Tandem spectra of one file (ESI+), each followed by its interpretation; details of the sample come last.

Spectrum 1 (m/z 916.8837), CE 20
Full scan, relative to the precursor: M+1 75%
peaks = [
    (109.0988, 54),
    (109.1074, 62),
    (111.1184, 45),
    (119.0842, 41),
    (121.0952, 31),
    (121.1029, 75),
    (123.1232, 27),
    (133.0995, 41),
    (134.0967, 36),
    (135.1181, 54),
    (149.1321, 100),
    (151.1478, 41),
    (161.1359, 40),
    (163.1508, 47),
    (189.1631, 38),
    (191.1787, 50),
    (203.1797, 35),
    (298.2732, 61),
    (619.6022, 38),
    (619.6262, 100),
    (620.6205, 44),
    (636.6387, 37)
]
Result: Fragments with one fitting formula: 134.0967 C9H12N+. No formula scored well. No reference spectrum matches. It comes off at 11.0 min.

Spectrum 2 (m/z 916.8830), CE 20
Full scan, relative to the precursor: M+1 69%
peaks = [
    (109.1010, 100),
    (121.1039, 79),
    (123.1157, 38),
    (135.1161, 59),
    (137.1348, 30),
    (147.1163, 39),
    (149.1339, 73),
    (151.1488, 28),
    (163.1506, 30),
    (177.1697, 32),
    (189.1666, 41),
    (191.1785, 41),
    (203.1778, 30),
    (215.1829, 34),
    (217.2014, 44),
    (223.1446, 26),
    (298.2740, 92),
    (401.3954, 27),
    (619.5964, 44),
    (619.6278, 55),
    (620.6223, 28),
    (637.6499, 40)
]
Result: Fragments with one fitting formula: 151.1488 C11H19+, 149.1339 C11H17+, 109.1010 C8H13+. No formula scored well. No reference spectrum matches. It comes off at 11.0 min.

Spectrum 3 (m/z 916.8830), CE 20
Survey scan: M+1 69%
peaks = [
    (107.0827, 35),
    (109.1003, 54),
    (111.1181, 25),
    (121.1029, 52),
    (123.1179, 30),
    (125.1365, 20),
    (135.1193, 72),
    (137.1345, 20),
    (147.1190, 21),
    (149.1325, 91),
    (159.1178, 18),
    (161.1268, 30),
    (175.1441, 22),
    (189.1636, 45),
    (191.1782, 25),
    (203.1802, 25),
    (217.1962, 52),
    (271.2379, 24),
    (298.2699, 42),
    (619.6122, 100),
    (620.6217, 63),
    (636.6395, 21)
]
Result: Fragments with one fitting formula: 159.1178 C12H15+, 149.1325 C11H17+, 111.1181 C8H15+. No formula scored well. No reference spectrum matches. It comes off at 11.0 min.

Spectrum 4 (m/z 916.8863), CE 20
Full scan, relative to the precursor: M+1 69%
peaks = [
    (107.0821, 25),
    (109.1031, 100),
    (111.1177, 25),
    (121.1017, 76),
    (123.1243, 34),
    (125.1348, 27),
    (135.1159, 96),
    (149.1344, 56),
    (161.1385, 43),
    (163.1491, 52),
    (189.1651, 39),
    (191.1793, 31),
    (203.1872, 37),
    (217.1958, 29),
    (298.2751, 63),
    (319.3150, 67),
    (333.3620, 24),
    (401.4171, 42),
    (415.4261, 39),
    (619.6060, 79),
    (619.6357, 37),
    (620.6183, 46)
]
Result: Fragments with one fitting formula: 163.1491 C12H19+, 111.1177 C8H15+. No formula scored well. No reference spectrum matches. It comes off at 11.0 min.

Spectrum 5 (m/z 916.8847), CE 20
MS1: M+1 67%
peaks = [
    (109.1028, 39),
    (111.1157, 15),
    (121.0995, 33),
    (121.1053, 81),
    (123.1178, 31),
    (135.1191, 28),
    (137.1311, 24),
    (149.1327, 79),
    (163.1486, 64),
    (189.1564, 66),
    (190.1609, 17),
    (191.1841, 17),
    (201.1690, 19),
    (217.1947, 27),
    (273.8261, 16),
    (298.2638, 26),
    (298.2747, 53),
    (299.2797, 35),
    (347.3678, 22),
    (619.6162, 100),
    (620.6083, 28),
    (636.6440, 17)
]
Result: Fragments with one fitting formula: 163.1486 C12H19+, 149.1327 C11H17+. No formula scored well. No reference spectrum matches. It comes off at 11.0 min.

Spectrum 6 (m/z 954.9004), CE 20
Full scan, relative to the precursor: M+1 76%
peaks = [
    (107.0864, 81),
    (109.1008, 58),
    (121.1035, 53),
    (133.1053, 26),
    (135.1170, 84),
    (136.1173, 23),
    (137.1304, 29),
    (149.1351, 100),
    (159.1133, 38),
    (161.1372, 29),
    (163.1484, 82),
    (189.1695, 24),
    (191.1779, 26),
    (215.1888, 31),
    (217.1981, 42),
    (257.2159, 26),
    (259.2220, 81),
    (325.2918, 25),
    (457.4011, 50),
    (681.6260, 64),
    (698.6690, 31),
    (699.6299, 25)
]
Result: Fragments with one fitting formula: 163.1484 C12H19+, 109.1008 C8H13+, 107.0864 C8H11+. No formula scored well. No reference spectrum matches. It comes off at 11.0 min.

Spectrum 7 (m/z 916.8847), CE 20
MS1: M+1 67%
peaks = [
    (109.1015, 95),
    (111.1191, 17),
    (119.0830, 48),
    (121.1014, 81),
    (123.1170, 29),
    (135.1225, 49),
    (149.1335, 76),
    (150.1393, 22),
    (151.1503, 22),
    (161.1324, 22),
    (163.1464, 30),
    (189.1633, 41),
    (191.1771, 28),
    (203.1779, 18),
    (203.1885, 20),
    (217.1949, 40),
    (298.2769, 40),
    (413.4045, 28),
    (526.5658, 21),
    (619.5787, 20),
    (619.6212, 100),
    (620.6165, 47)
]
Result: Fragments with one fitting formula: 161.1324 C12H17+, 149.1335 C11H17+, 109.1015 C8H13+. No formula scored well. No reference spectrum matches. It comes off at 11.0 min.

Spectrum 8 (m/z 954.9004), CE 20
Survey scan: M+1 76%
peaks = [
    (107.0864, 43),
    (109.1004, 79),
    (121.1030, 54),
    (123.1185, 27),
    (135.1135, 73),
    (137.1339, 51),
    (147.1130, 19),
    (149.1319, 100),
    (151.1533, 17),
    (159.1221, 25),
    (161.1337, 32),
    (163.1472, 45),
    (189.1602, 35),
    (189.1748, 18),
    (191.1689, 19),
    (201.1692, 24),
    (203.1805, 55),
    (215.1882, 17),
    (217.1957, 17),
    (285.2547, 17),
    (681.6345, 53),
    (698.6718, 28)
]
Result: Fragments with one fitting formula: 161.1337 C12H17+, 147.1130 C6H15N2O2+, 137.1339 C10H17+, 107.0864 C8H11+. No formula scored well. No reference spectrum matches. It comes off at 11.0 min.

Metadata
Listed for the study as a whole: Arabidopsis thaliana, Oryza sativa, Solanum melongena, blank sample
Mass spectrometer: Waters XEVO-G2QTOF
Study: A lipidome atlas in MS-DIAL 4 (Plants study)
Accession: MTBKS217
